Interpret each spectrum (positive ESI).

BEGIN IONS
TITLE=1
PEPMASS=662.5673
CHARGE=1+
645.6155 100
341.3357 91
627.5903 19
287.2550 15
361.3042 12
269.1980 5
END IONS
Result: Composition C41H76NO5+; not identified further. This scan alone may not settle the call. Some main peaks are unassigned, so the spectrum may be mixed. It comes off at 59.2 min.

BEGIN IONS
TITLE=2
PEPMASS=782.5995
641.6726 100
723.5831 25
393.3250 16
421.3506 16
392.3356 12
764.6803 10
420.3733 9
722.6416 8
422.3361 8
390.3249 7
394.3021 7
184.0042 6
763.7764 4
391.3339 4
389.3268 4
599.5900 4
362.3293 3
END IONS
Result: Ion formula probably C45H85NO7P+. Some main peaks are unassigned, so the spectrum may be mixed. It comes off at 59.2 min.

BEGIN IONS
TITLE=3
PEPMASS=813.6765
184.0746 100 C12H10NO+
628.6178 18
753.6399 12
795.7874 11
185.0236 6
754.6953 5
794.8627 3
END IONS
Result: Likely the lipid SM 42:2;O2 (C47H93N2O6P, [M+H]+). It comes off at 59.3 min.

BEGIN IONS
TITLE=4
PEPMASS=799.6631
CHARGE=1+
183.9999 100 C3H7NO6P+
782.7091 21
659.6317 17
741.5100 16
757.5563 15
184.9779 13
781.7958 8
END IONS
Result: Tentatively the lipid PE-Cer 44:1;O3 (C46H93N2O7P, [M+H-H2O]+). It comes off at 59.3 min.

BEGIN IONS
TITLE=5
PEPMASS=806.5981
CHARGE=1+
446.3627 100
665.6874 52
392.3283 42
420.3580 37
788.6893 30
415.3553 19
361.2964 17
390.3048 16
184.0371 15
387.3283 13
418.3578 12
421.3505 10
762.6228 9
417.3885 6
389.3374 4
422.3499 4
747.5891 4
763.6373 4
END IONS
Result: Ion formula probably C47H85NO7P+. This scan alone may not settle the call. It comes off at 59.4 min.

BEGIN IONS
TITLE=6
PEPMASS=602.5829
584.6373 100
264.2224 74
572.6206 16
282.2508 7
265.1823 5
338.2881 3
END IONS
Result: Composition C40H76NO2+; not identified further. This scan alone may not settle the call. Some main peaks are unassigned, so the spectrum may be mixed. It comes off at 59.4 min.

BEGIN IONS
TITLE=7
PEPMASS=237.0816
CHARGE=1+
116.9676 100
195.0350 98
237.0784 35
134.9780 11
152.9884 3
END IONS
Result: Likely calcium adduct ion: CaC8H21O3S+. It comes off at 59.4 min.

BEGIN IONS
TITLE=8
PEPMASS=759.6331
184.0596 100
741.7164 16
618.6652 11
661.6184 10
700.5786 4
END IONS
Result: Ion formula probably C43H88N2O6P+. This scan alone may not settle the call. It comes off at 59.5 min.

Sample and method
Organism or sample type: Mus musculus
Instrument: LTQ Orbitrap Velos Pro
Study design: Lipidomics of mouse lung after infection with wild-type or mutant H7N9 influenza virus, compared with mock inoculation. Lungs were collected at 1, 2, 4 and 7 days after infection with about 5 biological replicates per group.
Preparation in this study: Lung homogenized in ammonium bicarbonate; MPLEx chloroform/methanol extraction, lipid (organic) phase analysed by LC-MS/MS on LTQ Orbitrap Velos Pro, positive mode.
Time: 7 days
Material: lung
Method: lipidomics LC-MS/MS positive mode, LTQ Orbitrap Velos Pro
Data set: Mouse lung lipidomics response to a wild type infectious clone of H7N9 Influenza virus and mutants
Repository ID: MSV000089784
